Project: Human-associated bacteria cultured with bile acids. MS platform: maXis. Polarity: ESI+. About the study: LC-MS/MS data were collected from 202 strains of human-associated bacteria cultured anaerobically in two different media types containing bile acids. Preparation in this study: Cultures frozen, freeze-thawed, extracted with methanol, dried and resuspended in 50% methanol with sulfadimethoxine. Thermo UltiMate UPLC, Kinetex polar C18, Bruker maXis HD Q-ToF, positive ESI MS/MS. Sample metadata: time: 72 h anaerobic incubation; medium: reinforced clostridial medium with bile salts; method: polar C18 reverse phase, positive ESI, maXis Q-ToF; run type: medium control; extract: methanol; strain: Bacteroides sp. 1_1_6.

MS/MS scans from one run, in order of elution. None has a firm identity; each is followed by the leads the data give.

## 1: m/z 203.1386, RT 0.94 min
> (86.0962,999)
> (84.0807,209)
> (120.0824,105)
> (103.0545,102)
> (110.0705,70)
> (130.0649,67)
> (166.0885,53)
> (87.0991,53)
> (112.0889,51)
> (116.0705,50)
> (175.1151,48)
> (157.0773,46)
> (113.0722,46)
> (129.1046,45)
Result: Ion C9H19N2O3+, likely [M+H]+ of C9H18N2O3; structure open. Class: Carboxylic acids and derivatives. (p = 0.80).
Annotated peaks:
- m/z 116.0705 C5H10NO2+ (loss of C4H9NO)
- m/z 103.0545 C8H7+ (loss of CH12N2O3)
- m/z 86.0962 C5H12N+ (loss of C4H7NO3)
- m/z 84.0807 C5H10N+ (loss of C4H9NO3)

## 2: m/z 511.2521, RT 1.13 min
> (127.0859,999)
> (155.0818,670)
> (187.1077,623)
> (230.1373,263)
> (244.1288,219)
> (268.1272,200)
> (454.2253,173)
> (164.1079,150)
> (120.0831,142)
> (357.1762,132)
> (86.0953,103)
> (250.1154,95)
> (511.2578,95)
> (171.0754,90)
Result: Tentatively CC(NC(=O)C1CCCN1C(=O)CNC(=O)C1CC(O)CN1C(=O)C1CCCN1C(=O)CN)C(=O)O or a related isomer (C22H34N6O8, [M+H]+). (p = 0.67).
Possible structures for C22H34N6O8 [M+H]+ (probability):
- CC(NC(=O)C1CCCN1C(=O)CNC(=O)C1CC(O)CN1C(=O)C1CCCN1C(=O)CN)C(=O)O (67%)
- not listed (33%)
Annotated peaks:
- m/z 357.1762 C15H25N4O6+ (loss of C7H10N2O2)
- m/z 250.1154 C7H16N5O5+
- m/z 244.1288 C10H18N3O4+
- m/z 187.1077 C8H15N2O3+
- m/z 164.1079 C10H14NO+
- m/z 155.0818 C7H11N2O2+
- m/z 127.0859 C6H11N2O+

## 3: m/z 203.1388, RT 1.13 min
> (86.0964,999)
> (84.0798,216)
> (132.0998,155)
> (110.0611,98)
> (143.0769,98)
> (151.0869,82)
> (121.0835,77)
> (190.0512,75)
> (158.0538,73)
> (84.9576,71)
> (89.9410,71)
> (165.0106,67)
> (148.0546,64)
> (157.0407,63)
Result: Tentative composition C9H19N2O3+. Class: Carboxylic acids and derivatives. (p = 0.80).
Possible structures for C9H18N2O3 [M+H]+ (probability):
- Leu-ala, CC(C)CC(N)C(=O)NC(C)C(=O)O (5%)
- H-Beta-Ala-Leu-OH, CC(C)CC(NC(=O)CCN)C(=O)O (4%)
- Ala-Leu, CC(C)CC(NC(=O)C(C)N)C(=O)O (3%)
- not listed (88%)
Annotated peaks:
- m/z 151.0869 C8H11N2O+ (loss of CH8O2)
- m/z 86.0964 C5H12N+ (loss of C4H7NO3)
- m/z 84.0798 C5H10N+ (loss of C4H9NO3)

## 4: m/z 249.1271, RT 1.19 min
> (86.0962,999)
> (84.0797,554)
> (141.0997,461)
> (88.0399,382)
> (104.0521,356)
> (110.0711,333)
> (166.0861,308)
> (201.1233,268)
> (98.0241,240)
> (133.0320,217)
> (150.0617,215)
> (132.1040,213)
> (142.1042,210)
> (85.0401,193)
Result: Ion C10H21N2O3S+, likely [M+H]+ of C10H20N2O3S; structure open. Class: Carboxylic acids and derivatives. (p = 0.77).
Annotated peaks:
- m/z 201.1233 C9H17N2O3+ (loss of CH4S)
- m/z 166.0861 C9H12NO2+ (loss of CH9NOS)
- m/z 133.0320 C5H9O2S+ (loss of C5H12N2O)
- m/z 104.0521 C4H10NS+ (loss of C6H11NO3)
- m/z 98.0241 C4H4NO2+ (loss of C6H17NOS)
- m/z 88.0399 C3H6NO2+ (loss of C7H15NOS)
- m/z 86.0962 C5H12N+ (loss of C5H9NO3S)
- m/z 85.0401 C3H5N2O+ (loss of C7H16O2S)

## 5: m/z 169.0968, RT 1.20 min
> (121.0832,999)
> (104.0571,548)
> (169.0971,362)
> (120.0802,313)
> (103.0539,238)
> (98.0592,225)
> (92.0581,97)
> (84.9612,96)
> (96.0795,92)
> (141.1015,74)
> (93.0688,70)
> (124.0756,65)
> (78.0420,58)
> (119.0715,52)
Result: Tentative composition C8H13N2O2+.

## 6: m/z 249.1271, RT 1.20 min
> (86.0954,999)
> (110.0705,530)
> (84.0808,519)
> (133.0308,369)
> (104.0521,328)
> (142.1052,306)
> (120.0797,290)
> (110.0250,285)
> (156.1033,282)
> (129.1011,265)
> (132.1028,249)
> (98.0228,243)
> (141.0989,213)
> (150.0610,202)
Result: Tentative composition C10H21N2O3S+. This scan alone may not settle the call.

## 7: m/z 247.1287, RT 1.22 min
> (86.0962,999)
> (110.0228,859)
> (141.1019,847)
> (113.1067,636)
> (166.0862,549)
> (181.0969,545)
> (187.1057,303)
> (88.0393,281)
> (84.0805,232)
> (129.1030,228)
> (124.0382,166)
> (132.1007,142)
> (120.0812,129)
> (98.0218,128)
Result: Tentatively aspartylleucine, CC(C)CC(NC(=O)C(N)CC(=O)O)C(=O)O or a related isomer (C10H18N2O5, [M+H]+). Class: Carboxylic acids and derivatives. (p = 0.58).
Possible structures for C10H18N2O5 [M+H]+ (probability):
- aspartylleucine, CC(C)CC(NC(=O)C(N)CC(=O)O)C(=O)O (58%)
- Asp-Ile, CCC(C)C(NC(=O)C(N)CC(=O)O)C(=O)O (4%)
- not listed (38%)
Annotated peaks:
- m/z 181.0969 C9H13N2O2+ (loss of CH6O3)
- m/z 166.0862 C9H12NO2+ (loss of CH7NO3)
- m/z 141.1019 C7H13N2O+ (loss of C3H6O4)
- m/z 129.1030 C6H13N2O+ (loss of C4H6O4)
- m/z 120.0812 C8H10N+ (loss of C2H9NO5)
- m/z 113.1067 C6H13N2+ (loss of C4H6O5)
- m/z 110.0228 C5H4NO2+ (loss of C5H15NO3)
- m/z 88.0393 C3H6NO2+ (loss of C7H13NO3)
- m/z 86.0962 C5H12N+ (loss of C5H7NO5)
- m/z 84.0805 C5H10N+ (loss of C5H9NO5)

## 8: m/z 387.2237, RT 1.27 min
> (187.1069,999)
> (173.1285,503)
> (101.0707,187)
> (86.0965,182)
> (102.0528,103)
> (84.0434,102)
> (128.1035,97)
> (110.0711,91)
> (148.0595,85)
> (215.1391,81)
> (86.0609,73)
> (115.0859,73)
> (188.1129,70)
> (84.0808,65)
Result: Tentative composition C17H31N4O6+. (p = 0.67).
Annotated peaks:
- m/z 215.1391 C10H19N2O3+ (loss of C7H12N2O3)
- m/z 187.1069 C8H15N2O3+
- m/z 173.1285 C8H17N2O2+
- m/z 148.0595 C5H10NO4+
- m/z 115.0859 C5H11N2O+
- m/z 110.0711 C5H8N3+
- m/z 101.0707 C4H9N2O+
- m/z 86.0965 C5H12N+
- m/z 86.0609 C4H8NO+
- m/z 84.0808 C5H10N+
